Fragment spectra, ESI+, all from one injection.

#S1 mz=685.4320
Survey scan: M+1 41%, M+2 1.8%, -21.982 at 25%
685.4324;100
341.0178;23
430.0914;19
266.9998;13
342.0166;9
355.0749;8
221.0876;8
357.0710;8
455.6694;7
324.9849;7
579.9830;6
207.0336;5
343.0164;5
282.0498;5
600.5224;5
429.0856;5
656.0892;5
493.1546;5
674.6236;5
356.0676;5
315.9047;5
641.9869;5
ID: Reads as siloxane background ion. This scan alone may not settle the call. (p = 0.93). Retention time: 13.1 min. CE 15.

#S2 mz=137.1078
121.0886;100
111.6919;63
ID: Ion C8H13N2+, likely [M+H]+ of C8H12N2; structure open. This scan alone may not settle the call. (p = 0.81) The spectrum may be mixed. Retention time: 13.1 min. CE 15.

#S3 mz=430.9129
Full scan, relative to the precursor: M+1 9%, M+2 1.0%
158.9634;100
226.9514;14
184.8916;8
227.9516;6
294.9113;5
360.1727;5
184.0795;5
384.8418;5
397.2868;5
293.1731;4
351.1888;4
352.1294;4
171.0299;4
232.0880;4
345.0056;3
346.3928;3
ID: Likely salt cluster ion: C6O6F9Na4+. This scan alone may not settle the call. (p = 0.89). Retention time: 13.3 min. CE 15.

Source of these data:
Acquired on: Waters SYNAPT G2-S
